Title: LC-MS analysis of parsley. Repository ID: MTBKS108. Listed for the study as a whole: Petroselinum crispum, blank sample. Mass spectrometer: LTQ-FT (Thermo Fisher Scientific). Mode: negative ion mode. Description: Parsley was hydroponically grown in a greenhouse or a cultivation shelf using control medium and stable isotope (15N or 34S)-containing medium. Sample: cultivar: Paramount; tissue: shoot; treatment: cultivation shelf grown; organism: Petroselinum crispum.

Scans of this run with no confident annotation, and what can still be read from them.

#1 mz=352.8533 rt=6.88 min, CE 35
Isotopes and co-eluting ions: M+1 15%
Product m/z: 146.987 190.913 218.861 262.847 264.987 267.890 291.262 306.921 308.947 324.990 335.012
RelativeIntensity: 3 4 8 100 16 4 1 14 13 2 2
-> Likely inorganic or metal-containing ion.

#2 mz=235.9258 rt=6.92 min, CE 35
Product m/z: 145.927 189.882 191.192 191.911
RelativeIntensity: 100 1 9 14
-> Likely inorganic or metal-containing ion.

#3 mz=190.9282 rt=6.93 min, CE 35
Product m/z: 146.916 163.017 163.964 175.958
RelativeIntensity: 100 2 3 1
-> Likely inorganic or metal-containing ion. The spectrum may be mixed.

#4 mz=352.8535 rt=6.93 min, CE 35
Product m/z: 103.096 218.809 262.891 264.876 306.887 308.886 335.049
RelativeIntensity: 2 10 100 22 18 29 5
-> Likely inorganic or metal-containing ion.

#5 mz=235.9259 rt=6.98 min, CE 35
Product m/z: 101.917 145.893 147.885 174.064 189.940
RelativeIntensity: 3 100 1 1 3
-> Likely inorganic or metal-containing ion.

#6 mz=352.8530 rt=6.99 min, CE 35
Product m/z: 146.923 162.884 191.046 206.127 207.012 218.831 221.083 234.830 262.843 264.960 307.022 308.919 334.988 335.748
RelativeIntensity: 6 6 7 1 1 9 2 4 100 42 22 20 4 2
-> Likely inorganic or metal-containing ion.

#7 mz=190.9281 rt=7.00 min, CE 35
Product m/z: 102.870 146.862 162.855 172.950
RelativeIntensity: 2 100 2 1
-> Likely inorganic or metal-containing ion.

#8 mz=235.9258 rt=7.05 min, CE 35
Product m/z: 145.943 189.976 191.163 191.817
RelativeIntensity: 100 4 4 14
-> Likely inorganic or metal-containing ion.

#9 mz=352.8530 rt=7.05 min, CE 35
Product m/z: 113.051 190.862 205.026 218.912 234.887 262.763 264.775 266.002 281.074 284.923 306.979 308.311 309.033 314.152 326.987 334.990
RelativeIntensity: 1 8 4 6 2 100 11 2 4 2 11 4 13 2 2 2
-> Likely inorganic or metal-containing ion.

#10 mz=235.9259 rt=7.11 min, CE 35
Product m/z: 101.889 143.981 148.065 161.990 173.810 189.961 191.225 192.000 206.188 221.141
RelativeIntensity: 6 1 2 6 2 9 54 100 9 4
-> Likely inorganic or metal-containing ion. A better scan would help confirm this.

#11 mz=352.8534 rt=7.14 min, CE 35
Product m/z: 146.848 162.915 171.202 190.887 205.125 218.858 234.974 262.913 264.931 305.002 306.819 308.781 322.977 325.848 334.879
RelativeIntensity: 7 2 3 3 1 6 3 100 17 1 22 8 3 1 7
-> Likely inorganic or metal-containing ion.

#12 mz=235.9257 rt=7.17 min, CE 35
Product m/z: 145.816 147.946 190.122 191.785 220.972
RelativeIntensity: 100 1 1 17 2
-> Likely inorganic or metal-containing ion. The spectrum may be mixed.

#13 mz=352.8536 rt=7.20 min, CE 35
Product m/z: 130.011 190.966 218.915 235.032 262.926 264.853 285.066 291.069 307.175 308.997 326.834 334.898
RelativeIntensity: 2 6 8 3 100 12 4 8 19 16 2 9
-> Likely inorganic or metal-containing ion. A better scan would help confirm this.

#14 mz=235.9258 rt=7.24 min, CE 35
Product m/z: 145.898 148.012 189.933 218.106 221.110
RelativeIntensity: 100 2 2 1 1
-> Likely inorganic or metal-containing ion.

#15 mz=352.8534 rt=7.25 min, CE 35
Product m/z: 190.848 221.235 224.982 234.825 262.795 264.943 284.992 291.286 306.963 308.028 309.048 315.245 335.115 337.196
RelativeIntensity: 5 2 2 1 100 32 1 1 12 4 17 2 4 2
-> Likely inorganic or metal-containing ion.

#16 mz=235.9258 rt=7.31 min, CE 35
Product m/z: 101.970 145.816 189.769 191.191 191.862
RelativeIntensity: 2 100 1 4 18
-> Likely inorganic or metal-containing ion.
